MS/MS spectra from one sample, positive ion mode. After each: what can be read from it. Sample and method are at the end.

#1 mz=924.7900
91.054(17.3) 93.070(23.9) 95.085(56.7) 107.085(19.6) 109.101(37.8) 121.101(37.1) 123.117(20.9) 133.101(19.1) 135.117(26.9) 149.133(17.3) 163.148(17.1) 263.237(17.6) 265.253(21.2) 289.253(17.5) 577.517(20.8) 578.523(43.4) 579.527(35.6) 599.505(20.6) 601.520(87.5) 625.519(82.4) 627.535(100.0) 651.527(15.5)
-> Tentative composition C59H104NO6+. It comes off at 27.3 min.

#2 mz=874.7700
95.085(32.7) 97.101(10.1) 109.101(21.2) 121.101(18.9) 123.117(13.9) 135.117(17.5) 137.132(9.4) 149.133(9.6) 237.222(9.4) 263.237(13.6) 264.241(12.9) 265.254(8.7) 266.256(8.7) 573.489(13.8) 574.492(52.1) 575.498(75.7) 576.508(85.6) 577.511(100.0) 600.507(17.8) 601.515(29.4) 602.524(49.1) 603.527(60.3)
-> By mass alone: 149.133 C11H17+, 137.132 C10H17+, 135.117 C10H15+, 123.117 C9H15+, 121.101 C9H13+, 109.101 C8H13+, 97.101 C7H13+, 95.085 C7H11+. It comes off at 27.2 min.

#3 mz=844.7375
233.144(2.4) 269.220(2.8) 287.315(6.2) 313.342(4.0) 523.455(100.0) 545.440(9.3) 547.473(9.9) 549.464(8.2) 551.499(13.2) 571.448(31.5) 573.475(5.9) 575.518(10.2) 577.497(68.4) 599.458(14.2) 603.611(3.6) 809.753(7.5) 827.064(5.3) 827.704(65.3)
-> Ion formula C53H98NO6+; adduct and structure open. It comes off at 27.0 min.

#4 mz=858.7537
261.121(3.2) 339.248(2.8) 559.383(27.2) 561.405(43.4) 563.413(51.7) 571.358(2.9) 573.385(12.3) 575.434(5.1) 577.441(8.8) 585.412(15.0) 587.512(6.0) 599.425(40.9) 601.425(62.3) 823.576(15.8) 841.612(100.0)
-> Tentative composition C54H100NO6+. Some main peaks are unassigned, so the spectrum may be mixed. It comes off at 27.1 min.

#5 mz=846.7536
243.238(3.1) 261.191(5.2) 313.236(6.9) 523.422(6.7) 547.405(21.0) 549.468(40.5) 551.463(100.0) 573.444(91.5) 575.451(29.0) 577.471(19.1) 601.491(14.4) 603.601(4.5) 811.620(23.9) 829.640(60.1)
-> Ion formula C53H100NO6+; adduct and structure open. This scan alone may not settle the call. Some main peaks are unassigned, so the spectrum may be mixed. It comes off at 27.4 min.

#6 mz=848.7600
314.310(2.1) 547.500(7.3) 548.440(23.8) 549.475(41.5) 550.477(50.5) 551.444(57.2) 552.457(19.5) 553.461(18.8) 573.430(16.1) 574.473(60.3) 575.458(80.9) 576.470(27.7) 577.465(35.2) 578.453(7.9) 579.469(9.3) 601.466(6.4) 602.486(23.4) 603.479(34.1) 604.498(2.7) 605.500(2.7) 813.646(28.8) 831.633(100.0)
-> Ion formula C53H100NO6+; adduct and structure open. The selected precursor is its M+2 isotope peak. It comes off at 27.3 min.

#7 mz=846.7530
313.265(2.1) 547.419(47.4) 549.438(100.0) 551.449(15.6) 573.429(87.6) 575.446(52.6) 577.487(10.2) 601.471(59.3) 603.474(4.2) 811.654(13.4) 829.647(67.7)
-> Ion formula C53H100NO6+; adduct and structure open. This scan alone may not settle the call. Some main peaks are unassigned, so the spectrum may be mixed. It comes off at 27.2 min.

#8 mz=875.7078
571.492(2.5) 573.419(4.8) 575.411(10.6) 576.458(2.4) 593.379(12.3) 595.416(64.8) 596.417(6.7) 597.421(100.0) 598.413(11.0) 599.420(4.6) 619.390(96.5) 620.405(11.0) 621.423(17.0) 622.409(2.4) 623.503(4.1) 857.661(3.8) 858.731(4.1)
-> Ion formula C55H96NaO6+; adduct and structure open. This scan alone may not settle the call. Some main peaks are unassigned, so the spectrum may be mixed. It comes off at 26.9 min.

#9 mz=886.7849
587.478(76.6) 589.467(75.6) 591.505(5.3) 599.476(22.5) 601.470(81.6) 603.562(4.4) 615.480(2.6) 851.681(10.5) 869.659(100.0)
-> Ion formula C56H104NO6+; adduct and structure open. This scan alone may not settle the call. Some main peaks are unassigned, so the spectrum may be mixed. It comes off at 27.4 min.

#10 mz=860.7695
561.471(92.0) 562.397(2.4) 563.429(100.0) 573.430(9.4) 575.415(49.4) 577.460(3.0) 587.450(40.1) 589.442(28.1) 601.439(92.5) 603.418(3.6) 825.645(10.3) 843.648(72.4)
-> Tentative composition C54H102NO6+. Some main peaks are unassigned, so the spectrum may be mixed. It comes off at 27.4 min.

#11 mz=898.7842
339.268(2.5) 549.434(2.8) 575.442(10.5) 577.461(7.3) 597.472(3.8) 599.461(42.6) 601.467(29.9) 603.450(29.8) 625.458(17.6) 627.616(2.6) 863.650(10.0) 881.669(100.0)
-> Tentative composition C57H104NO6+. This scan alone may not settle the call. Some main peaks are unassigned, so the spectrum may be mixed. It comes off at 27.4 min.

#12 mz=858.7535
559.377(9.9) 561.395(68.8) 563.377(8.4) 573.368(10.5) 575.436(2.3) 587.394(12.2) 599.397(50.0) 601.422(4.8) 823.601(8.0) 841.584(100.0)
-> Tentative composition C54H100NO6+. Some main peaks are unassigned, so the spectrum may be mixed. It comes off at 26.9 min.

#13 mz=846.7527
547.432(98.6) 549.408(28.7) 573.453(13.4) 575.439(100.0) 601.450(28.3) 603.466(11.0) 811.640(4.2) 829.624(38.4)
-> Ion formula C53H100NO6+; adduct and structure open. This scan alone may not settle the call. Some main peaks are unassigned, so the spectrum may be mixed. It comes off at 27.1 min.

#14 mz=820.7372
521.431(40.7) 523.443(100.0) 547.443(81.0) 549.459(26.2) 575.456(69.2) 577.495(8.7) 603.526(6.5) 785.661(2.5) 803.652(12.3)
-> Ion formula C51H98NO6+; adduct and structure open. This scan alone may not settle the call. Some main peaks are unassigned, so the spectrum may be mixed. It comes off at 27.2 min.

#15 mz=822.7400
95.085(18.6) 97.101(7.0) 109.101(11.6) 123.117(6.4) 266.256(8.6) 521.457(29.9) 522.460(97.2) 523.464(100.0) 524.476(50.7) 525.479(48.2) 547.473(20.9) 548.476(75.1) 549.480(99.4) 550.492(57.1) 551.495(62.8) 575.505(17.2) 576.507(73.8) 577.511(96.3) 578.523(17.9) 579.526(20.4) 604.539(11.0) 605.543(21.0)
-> By mass alone: 123.117 C9H15+, 109.101 C8H13+, 97.101 C7H13+, 95.085 C7H11+. It comes off at 27.1 min.

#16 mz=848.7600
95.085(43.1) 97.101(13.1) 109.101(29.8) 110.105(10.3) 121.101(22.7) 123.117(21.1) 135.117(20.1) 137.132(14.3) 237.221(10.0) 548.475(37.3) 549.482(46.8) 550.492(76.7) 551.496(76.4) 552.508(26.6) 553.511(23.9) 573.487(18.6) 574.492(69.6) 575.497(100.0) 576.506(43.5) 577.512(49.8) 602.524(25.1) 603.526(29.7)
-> Ion formula C53H100NO6+; adduct and structure open. The selected precursor is its M+2 isotope peak. It comes off at 27.3 min.

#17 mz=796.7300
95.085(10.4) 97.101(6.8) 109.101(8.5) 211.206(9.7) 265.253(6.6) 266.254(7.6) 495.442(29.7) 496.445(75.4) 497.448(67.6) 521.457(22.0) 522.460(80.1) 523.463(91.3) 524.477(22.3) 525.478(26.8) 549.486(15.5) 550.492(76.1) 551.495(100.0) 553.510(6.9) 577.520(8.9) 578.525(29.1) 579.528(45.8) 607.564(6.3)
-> Tentative composition C49H96NO6+. The selected precursor is its M+2 isotope peak. It comes off at 27.1 min.

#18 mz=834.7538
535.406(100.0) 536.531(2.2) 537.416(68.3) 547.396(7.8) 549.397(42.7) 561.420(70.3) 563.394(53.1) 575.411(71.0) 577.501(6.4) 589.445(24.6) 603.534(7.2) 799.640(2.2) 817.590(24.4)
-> Ion formula C52H100NO6+; adduct and structure open. This scan alone may not settle the call. Some main peaks are unassigned, so the spectrum may be mixed. It comes off at 27.4 min.

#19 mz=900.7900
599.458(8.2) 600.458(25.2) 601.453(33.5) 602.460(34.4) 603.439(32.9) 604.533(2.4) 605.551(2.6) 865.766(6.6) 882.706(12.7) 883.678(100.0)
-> Tentative composition C57H104NO6+. The selected precursor is its M+2 isotope peak. It comes off at 27.2 min.

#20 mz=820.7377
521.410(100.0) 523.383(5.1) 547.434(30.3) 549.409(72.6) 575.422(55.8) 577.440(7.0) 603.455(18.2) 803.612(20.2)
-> Tentative composition C51H98NO6+. This scan alone may not settle the call. Some main peaks are unassigned, so the spectrum may be mixed. It comes off at 27.0 min.

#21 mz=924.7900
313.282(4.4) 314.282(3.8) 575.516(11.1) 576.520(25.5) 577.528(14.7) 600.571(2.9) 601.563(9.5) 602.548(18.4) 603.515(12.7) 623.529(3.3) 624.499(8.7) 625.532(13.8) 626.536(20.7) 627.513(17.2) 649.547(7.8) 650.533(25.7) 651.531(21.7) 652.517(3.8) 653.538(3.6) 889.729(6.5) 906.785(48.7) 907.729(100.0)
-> Tentative composition C59H104NO6+. The selected precursor is its M+2 isotope peak. It comes off at 27.0 min.

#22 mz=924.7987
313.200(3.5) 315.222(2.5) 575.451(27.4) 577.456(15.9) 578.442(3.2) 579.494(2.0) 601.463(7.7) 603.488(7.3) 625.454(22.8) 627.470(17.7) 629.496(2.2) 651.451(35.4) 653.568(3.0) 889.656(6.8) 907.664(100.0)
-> Ion formula C59H106NO6+; adduct and structure open. This scan alone may not settle the call. Some main peaks are unassigned, so the spectrum may be mixed. It comes off at 27.4 min.

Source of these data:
Source: Homo sapiens
Mass spectrometer: LTQ Velos ETD
Clinical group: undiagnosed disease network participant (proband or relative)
Material: blood plasma
Method: LC-MS/MS lipidomics, positive mode
Study: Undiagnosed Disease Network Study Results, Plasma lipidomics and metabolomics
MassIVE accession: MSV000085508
